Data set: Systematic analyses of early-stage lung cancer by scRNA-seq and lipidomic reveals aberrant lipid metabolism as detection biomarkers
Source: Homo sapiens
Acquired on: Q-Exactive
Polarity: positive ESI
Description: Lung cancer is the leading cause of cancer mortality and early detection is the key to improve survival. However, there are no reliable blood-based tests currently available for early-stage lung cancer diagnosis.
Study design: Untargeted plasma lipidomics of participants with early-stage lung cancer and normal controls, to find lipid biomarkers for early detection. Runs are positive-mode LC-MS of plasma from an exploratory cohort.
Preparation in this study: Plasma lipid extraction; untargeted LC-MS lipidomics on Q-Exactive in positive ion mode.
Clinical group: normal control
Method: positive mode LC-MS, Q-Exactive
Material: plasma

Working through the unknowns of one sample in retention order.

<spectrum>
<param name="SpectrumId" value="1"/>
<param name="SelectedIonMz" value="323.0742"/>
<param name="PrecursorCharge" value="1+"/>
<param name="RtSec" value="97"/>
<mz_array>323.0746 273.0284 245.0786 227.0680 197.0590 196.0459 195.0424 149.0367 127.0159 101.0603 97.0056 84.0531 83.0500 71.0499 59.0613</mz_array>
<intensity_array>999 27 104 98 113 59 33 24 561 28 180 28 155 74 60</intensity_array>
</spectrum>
Ion C10H20KO9+, likely [M+K]+ of C10H20O9; structure open. This ion alone may not settle the call. (p = 0.86).
Peaks:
- 71.0499 C4H7O+
- 83.0500 C5H7O+
- 97.0056 C3H6KO+
- 101.0603 C5H9O2+
- 127.0159 C4H8KO2+
- 149.0367 C7H10KO+
- 195.0424 C8H12KO3+
- 197.0590 C8H14KO3+
- 227.0680 C9H16KO4+ loss of CH4O5
- 245.0786 C9H18KO5+ loss of CH2O4
- 323.0746 C10H20KO9+ precursor

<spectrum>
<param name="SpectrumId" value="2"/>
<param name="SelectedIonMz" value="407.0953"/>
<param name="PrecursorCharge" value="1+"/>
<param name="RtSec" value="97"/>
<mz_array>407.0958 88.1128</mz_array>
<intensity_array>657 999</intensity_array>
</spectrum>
Ion formula C14H24KO11+; adduct and structure open. This ion alone may not settle the call. Much of the strong signal is not assigned to this ion.

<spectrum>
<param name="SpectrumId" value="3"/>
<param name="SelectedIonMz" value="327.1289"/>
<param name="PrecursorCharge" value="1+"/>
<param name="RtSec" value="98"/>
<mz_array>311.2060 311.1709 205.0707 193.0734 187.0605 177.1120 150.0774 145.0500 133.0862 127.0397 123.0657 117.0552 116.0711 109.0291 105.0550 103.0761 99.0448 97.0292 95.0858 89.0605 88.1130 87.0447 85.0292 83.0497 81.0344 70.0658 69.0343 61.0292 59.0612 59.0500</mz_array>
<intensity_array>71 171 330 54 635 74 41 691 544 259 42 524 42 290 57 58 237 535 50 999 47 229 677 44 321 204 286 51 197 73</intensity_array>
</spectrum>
By mass alone: 117.0552 C5H9O3+, 105.0550 C4H9O3+, 95.0858 C7H11+, 89.0605 C4H9O2+, 87.0447 C4H7O2+, 85.0292 C4H5O2+, 70.0658 C4H8N+, 61.0292 C2H5O2+, 59.0612 C2H7N2+, 59.0500 C3H7O+. Often a marker: 89.0605 (polyethylene glycol unit), 70.0658 (proline immonium); isomers are possible.

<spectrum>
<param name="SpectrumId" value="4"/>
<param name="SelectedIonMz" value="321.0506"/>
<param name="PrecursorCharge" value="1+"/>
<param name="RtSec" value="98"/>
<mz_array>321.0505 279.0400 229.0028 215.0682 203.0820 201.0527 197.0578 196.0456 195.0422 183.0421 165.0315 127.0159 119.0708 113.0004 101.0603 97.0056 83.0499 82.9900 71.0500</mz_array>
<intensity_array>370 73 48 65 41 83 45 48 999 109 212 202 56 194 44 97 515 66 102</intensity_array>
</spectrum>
By mass alone: 119.0708 C5H11O3+. Formula candidates: C8H19O9P2+ 0.41.

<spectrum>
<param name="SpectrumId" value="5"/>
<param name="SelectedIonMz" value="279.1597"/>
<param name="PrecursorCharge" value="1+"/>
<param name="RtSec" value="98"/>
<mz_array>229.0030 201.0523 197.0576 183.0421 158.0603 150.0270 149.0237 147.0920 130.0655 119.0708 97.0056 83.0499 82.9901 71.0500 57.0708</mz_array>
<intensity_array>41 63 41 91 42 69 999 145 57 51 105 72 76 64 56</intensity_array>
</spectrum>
Ion C16H23O4+, likely [M+H]+ of C16H22O4; structure open. Likely class: Benzene and substituted derivatives. (p = 0.90).
Peaks:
- 57.0708 C4H9+
- 71.0500 C4H7O+
- 83.0499 C5H7O+
- 119.0708 C5H11O3+
- 149.0237 C8H5O3+
Chance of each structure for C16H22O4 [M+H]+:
- Octyl hydrogen phthalate, CCCCCCCCOC(=O)c1ccccc1C(=O)O, p=7%
- Diisobutyl phthalate, CC(C)COC(=O)c1ccccc1C(=O)OCC(C)C, p=4%
- Dibutyl phthalate, CCCCOC(=O)c1ccccc1C(=O)OCCCC, p=4%
- not listed, p=85%

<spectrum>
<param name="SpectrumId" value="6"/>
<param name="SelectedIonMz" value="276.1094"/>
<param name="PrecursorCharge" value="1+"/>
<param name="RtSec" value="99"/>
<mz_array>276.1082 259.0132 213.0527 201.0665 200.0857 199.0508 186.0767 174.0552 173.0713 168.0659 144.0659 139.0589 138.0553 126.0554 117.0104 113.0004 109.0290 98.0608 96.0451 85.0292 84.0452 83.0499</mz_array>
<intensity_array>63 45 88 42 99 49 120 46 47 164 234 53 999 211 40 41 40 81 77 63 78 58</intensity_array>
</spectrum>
[M+H-H2O]+ of C11H19NO8, probably N-Acetylmuramic Acid, CC(=O)NC1C(O)OC(CO)C(O)C1OC(C)C(=O)O. Likely class: Organooxygen compounds. (p = 0.74).
Peaks:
- 83.0499 C5H7O+
- 84.0452 C4H6NO+
- 85.0292 C4H5O2+
- 96.0451 C5H6NO+
- 98.0608 C5H8NO+
- 109.0290 C6H5O2+
- 126.0554 C6H8NO2+
- 138.0553 C7H8NO2+
- 144.0659 C6H10NO3+
- 168.0659 C8H10NO3+
- 174.0552 C10H8NO2+
- 186.0767 C8H12NO4+ loss of C3H6O3
- 276.1082 C11H18NO7+ precursor
Chance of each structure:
- N-Acetylmuramic Acid, CC(=O)NC1C(O)OC(CO)C(O)C1OC(C)C(=O)O as [M+H-H2O]+, p=74%
- CC(O)=NC1C2OCC(O2)C(O)C1OC(C)C(=O)O as [M+H]+, p=13%
- not listed, p=13%

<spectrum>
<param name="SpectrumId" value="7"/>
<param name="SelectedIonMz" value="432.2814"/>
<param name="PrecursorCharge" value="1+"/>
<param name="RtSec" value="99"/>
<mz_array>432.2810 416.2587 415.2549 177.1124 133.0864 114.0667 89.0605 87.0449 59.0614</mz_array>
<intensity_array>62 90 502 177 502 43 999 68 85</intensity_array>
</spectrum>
[M+NH4]+ of C18H38O10, probably Nonaethylene glycol, OCCOCCOCCOCCOCCOCCOCCOCCOCCO. Likely class: Organooxygen compounds. (p = 0.87).
Peaks:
- 87.0449 C4H7O2+
- 89.0605 C4H9O2+ from *CCOCCO
- 133.0864 C6H13O3+ from *CCOCCOCCO
- 177.1124 C8H17O4+ from *CCOCCOCCOCCO
- 415.2549 C18H39O10+ loss of NH3
- 432.2810 C18H42NO10+ precursor
Chance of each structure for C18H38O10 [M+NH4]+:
- Nonaethylene glycol, OCCOCCOCCOCCOCCOCCOCCOCCOCCO, p=87%
- not listed, p=13%

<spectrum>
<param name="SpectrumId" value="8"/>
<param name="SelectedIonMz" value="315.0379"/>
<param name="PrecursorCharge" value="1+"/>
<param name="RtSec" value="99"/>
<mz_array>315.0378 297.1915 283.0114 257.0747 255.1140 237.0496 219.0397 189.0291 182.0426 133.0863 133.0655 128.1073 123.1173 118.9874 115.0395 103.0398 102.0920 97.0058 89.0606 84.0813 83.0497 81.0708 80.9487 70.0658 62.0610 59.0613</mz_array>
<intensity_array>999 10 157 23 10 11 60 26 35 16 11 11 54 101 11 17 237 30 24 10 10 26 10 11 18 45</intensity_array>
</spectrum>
Ion formula probably C7H18NaO8P2+. (p = 0.53).
Peaks:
- 81.0708 C6H9+
- 83.0497 C5H7O+
- 89.0606 C4H9O2+
- 103.0398 C4H7O3+
- 115.0395 C5H7O3+
- 118.9874 CH5NaO3P+
- 133.0863 C6H13O3+
- 189.0291 C5H11NaO4P+
- 219.0397 C6H13NaO5P+ loss of CH5O3P
- 283.0114 C6H14NaO7P2+ loss of CH4O
- 315.0378 C7H18NaO8P2+ precursor
Chance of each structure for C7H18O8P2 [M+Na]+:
- CP(=O)(O)OCC(CO)(CO)COP(C)(=O)O, p=30%
- not listed, p=70%

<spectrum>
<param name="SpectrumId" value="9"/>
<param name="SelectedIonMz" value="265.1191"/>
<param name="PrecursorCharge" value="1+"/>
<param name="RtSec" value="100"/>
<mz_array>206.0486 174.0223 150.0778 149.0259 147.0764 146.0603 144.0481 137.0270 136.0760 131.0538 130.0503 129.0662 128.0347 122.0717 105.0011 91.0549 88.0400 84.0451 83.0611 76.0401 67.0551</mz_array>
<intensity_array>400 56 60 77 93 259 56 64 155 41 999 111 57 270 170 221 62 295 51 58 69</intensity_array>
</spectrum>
[M+H]+ of C13H16N2O4; best candidate, uncertain: Phenylacetylglutamine, NC(=O)CCC(NC(=O)Cc1ccccc1)C(=O)O. Likely class: Carboxylic acids and derivatives. (p = 0.54).
Peaks:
- 67.0551 C5H7+
- 76.0401 C2H6NO2+
- 83.0611 C4H7N2+
- 84.0451 C4H6NO+
- 88.0400 C3H6NO2+
- 91.0549 C7H7+
- 128.0347 C5H6NO3+
- 129.0662 C5H9N2O2+
- 130.0503 C5H8NO3+
- 136.0760 C8H10NO+
- 146.0603 C9H8NO+
- 147.0764 C5H11N2O3+
- 150.0778 C5H12NO4+
Chance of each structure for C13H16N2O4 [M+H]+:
- Phenylacetylglutamine, NC(=O)CCC(NC(=O)Cc1ccccc1)C(=O)O, p=54%
- not listed, p=46%

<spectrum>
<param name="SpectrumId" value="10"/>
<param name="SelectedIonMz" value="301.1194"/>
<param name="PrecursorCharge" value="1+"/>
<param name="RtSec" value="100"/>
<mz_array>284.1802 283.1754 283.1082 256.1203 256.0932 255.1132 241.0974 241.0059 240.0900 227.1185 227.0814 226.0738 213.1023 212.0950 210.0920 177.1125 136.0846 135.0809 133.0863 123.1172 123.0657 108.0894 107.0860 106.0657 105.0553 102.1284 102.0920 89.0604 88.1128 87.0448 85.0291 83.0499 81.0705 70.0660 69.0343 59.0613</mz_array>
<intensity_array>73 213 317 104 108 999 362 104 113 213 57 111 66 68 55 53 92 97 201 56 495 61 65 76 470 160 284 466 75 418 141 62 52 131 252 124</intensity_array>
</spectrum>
Ion C16H17N2O4+, likely [M+H]+ of C16H16N2O4; structure open. (p = 0.82).
Peaks:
- 59.0613 C2H7N2+
- 69.0343 C4H5O+
- 70.0660 C4H8N+
- 81.0705 C6H9+
- 83.0499 C5H7O+
- 85.0291 C4H5O2+
- 87.0448 C4H7O2+
- 105.0553 C4H9O3+
- 106.0657 C7H8N+
- 107.0860 C8H11+
- 123.0657 C4H11O4+
- 135.0809 C9H11O+
- 210.0920 C14H12NO+ loss of C2H5NO3
- 213.1023 C13H13N2O+ loss of C3H4O3
- 227.0814 C13H11N2O2+ loss of C3H6O2
- 227.1185 C14H15N2O+ loss of C2H2O3
- 241.0974 C14H13N2O2+ loss of C2H4O2
- 255.1132 C15H15N2O2+ loss of CH2O2
- 283.1082 C16H15N2O3+ loss of H2O
Chance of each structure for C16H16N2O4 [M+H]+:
- C=CC1=C(C)C(=CC2=NC(=O)C(CCC(=O)O)=C2C)NC1=O, p=8%
- COc1cccc2c1[nH]c1c(CCC(=O)O)ncc(OC)c12 (in silico), p=6%
- COc1ccc(-c2[nH]nc3oc(=O)c(CCO)c(C)c23)cc1, p=4%
- CCc1cc(=O)n(C)c2c1C(=O)C1=C(NC(O)C=C1C)C2=O, p=4%
- COc1cc(OC)c2[nH]c3c(CCC(=O)O)nccc3c2c1 (in silico), p=3%
- not listed, p=75%

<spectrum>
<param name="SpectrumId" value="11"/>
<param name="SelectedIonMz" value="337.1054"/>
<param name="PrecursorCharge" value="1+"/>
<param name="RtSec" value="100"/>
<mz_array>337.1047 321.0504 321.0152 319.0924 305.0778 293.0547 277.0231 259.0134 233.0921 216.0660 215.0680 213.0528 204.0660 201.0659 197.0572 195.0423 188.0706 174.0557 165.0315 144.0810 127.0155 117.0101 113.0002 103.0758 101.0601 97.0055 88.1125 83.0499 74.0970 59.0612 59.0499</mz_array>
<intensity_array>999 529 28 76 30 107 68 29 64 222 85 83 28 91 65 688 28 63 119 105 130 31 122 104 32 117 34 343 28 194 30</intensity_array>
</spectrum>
Ion C15H22KO6+, likely [M+K]+ of C15H22O6; structure open. This ion alone may not settle the call. (p = 0.86).
Peaks:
- 59.0499 C3H7O+
- 83.0499 C5H7O+
- 97.0055 C3H6KO+
- 101.0601 C5H9O2+
- 103.0758 C5H11O2+
- 113.0002 C3H6KO2+
- 117.0101 C6H6K+
- 127.0155 C4H8KO2+
- 165.0315 C7H10KO2+
- 195.0423 C8H12KO3+
- 197.0572 C8H14KO3+
- 213.0528 C8H14KO4+
- 215.0680 C8H16KO4+
- 305.0778 C14H18KO5+ loss of CH4O
- 337.1047 C15H22KO6+ precursor

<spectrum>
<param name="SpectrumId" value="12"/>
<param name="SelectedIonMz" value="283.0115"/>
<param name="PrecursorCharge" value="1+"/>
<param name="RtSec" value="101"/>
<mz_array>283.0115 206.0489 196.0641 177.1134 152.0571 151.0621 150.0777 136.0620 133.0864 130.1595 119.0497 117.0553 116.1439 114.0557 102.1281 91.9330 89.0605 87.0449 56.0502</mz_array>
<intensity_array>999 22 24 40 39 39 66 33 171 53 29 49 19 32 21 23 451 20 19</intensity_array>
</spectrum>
By mass alone: 117.0553 C5H9O3+, 89.0605 C4H9O2+. Often a marker: 89.0605 (polyethylene glycol unit); isomers are possible.

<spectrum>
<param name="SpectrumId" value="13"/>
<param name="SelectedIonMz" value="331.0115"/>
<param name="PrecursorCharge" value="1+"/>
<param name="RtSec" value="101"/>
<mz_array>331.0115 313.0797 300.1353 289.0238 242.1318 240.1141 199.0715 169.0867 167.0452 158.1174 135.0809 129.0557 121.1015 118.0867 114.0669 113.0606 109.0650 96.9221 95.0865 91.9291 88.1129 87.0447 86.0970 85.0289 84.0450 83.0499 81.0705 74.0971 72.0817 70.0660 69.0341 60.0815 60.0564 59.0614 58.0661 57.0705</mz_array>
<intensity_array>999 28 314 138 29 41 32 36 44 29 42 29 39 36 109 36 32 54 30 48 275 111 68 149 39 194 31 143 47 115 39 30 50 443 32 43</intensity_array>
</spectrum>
By mass alone: 118.0867 C5H12NO2+, 95.0865 C7H11+, 88.1129 C5H14N+, 87.0447 C4H7O2+, 86.0970 C5H12N+, 85.0289 C4H5O2+, 84.0450 C4H6NO+, 81.0705 C6H9+, 74.0971 C4H12N+, 72.0817 C4H10N+, 70.0660 C4H8N+, 60.0815 C3H10N+, 59.0614 C2H7N2+, 58.0661 C3H8N+, 57.0705 C4H9+. Often a marker: 86.0970 (leucine or isoleucine immonium), 85.0289 (the acylcarnitine marker), 70.0660 (proline immonium); isomers are possible.

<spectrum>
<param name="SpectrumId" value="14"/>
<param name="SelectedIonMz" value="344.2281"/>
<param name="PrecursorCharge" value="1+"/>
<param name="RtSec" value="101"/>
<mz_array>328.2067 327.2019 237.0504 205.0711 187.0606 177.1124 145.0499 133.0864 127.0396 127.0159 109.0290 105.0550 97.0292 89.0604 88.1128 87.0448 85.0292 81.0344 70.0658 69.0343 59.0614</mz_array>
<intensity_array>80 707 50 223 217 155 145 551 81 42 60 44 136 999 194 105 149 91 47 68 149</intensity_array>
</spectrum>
[M+NH4]+ of C14H30O8, probably heptaethylene glycol, OCCOCCOCCOCCOCCOCCOCCO. Likely class: Organooxygen compounds. (p = 0.88).
Peaks:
- 69.0343 C4H5O+
- 81.0344 C5H5O+
- 85.0292 C4H5O2+
- 87.0448 C4H7O2+
- 89.0604 C4H9O2+ from *CCOCCO
- 97.0292 C5H5O2+
- 105.0550 C4H9O3+ from *OCCOCCO
- 109.0290 C6H5O2+
- 127.0396 C6H7O3+
- 133.0864 C6H13O3+ from *CCOCCOCCO
- 145.0499 C6H9O4+
- 177.1124 C8H17O4+ from *CCOCCOCCOCCO
- 187.0606 C8H11O5+
- 327.2019 C14H31O8+ loss of NH3
Chance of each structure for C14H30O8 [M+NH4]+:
- heptaethylene glycol, OCCOCCOCCOCCOCCOCCOCCO, p=88%
- not listed, p=12%

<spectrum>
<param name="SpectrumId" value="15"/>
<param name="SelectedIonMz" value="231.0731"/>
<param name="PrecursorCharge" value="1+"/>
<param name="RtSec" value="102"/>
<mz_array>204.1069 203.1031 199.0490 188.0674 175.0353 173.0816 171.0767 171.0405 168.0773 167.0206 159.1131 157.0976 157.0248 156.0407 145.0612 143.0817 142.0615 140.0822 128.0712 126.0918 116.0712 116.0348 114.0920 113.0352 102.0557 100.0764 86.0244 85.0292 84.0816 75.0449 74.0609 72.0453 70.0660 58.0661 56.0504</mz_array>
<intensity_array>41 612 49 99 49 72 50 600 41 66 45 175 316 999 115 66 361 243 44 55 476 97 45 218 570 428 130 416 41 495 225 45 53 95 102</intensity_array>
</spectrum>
Ion C7H11N4O5+, likely [M+H]+ of C7H10N4O5; structure open. (p = 0.78).
Peaks:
- 56.0504 C3H6N+
- 58.0661 C3H8N+
- 70.0660 C4H8N+
- 72.0453 C3H6NO+
- 74.0609 C3H8NO+
- 75.0449 C3H7O2+
- 84.0816 C5H10N+
- 85.0292 C4H5O2+
- 86.0244 C3H4NO2+
- 100.0764 C5H10NO+
- 102.0557 C4H8NO2+
- 113.0352 C4H5N2O2+
- 116.0348 C4H6NO3+
- 116.0712 C5H10NO2+
- 128.0712 C6H10NO2+
- 140.0822 C6H10N3O+ loss of CHNO4
- 142.0615 C5H8N3O2+ loss of C2H3NO3
- 143.0817 C6H11N2O2+ loss of CN2O3
- 145.0612 C5H9N2O3+ loss of C2H2N2O2
- 156.0407 C5H6N3O3+ loss of C2H5NO2
- 157.0248 C5H5N2O4+ loss of C2H6N2O
- 167.0206 C5H3N4O3+ loss of C2H8O2
- 171.0405 C6H7N2O4+ loss of CH4N2O
- 175.0353 C5H7N2O5+ loss of C2H4N2
- 188.0674 C6H10N3O4+ loss of HNCO
- 199.0490 C6H7N4O4+ loss of CH4O
Chance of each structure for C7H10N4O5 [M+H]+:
- 4,5-dimethoxy-7,9-dihydro-3H-purine-2,6,8-trione, COC12NC(=O)NC(=O)C1(OC)NC(=O)N2, p=36%
- not listed, p=64%

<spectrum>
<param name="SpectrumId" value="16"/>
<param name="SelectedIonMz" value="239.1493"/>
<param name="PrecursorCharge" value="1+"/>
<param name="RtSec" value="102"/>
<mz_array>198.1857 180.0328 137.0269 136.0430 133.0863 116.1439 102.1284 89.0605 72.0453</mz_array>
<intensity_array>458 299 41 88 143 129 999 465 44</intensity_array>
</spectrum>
Ion formula C10H23O6+; adduct and structure open. Much of the strong signal is not assigned to this ion.
